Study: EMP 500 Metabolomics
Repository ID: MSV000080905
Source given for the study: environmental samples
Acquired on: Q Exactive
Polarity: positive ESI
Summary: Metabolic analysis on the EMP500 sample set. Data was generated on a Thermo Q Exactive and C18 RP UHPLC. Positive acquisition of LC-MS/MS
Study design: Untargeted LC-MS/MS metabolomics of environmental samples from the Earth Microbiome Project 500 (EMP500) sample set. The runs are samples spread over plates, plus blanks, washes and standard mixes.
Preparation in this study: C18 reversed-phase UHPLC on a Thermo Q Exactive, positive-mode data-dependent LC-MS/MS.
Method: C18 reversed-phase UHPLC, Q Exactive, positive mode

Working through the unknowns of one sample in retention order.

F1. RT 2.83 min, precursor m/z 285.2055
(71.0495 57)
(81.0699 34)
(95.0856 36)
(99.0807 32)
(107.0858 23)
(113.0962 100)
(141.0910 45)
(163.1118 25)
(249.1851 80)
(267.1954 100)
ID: Likely formula C16H28O4 ([M+H]+, ion C16H29O4+). Confidence 0.72.
Annotated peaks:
- 71.0495 C4H7O+
- 81.0699 C6H9+
- 95.0856 C7H11+
- 99.0807 C6H11O+
- 107.0858 C8H11+
- 113.0962 C7H13O+
- 141.0910 C8H13O2+
- 249.1851 C16H25O2+
- 267.1954 C16H27O3+

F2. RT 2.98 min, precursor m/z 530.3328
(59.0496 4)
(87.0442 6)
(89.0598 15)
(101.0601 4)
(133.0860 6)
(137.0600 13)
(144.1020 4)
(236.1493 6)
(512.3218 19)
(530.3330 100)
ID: Best ion formula, uncertain: C27H48NO9+. This ion alone may not settle the call. Confidence 0.52.
Annotated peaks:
- 59.0496 C3H7O+
- 87.0442 C4H7O2+
- 89.0598 C4H9O2+
- 101.0601 C5H9O2+
- 133.0860 C6H13O3+
- 137.0600 C8H9O2+
- 144.1020 C7H14NO2+
- 236.1493 C10H22NO5+
- 512.3218 C27H46NO8+
- 530.3330 precursor

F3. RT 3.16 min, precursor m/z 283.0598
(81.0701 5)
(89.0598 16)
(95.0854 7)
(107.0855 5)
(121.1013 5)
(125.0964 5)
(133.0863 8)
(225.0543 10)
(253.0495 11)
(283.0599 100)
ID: Precursor loses CH2O to 253.0495. Small ions: 133.0863 C6H13O3+, 125.0964 C8H13O+, 89.0598 C4H9O2+, 81.0701 C6H9+. Often a marker: 133.0863 (polyethylene glycol unit), 89.0598 (polyethylene glycol unit); isomers are possible.

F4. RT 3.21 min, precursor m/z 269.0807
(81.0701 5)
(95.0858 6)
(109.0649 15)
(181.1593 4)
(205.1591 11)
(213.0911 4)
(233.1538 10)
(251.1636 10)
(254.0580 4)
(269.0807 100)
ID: Best ion formula, uncertain: C16H13O4+.

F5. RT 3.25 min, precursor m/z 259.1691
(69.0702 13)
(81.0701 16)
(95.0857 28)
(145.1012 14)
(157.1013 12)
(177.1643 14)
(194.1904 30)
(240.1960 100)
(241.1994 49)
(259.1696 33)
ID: Ion formula C17H23O2+; adduct and structure open. Some main peaks are unassigned, so the spectrum may be mixed.

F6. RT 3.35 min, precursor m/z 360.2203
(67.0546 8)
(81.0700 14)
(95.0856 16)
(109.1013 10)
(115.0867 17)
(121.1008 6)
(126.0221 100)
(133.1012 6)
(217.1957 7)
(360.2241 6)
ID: A weak lead: FA 16:2 amide of taurine, C18H33NO4S, [M+H]+. Confidence 0.64.
Annotated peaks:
- 67.0546 C5H7+
- 81.0700 C6H9+
- 95.0856 C7H11+
- 109.1013 C8H13+
- 121.1008 C9H13+
- 126.0221 C2H8NO3S+
- 133.1012 C10H13+
- 217.1957 C16H25+
- 360.2241 precursor

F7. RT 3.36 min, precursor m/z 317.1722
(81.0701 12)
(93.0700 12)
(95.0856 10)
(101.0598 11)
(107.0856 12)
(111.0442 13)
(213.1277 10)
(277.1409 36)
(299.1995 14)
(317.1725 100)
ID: Best ion formula, uncertain: C17H26NaO4+. Confidence 0.82.
Annotated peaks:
- 81.0701 C6H9+
- 93.0700 C7H9+
- 95.0856 C7H11+
- 101.0598 C5H9O2+
- 107.0856 C8H11+
- 111.0442 C6H7O2+
- 213.1277 C15H17O+
- 277.1409 C14H22NaO4+
- 317.1725 precursor

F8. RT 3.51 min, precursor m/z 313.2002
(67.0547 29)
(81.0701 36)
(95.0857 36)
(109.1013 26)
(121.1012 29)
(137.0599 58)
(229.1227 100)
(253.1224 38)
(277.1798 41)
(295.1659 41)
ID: Likely formula C17H28O5 ([M+H]+, ion C17H29O5+). A better scan would help confirm this. Confidence 0.86.
Structure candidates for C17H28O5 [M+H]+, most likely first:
- 11-(2-hydroxy-3,4-dimethyl-5-oxofuran-2-yl)undecanoic acid, CC1=C(C)C(O)(CCCCCCCCCCC(=O)O)OC1=O (37%)
- none of these (63%)
Annotated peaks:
- 67.0547 C5H7+
- 81.0701 C6H9+
- 95.0857 C7H11+
- 109.1013 C8H13+
- 121.1012 C9H13+
- 137.0599 C8H9O2+
- 229.1227 C15H17O2+
- 277.1798 C17H25O3+
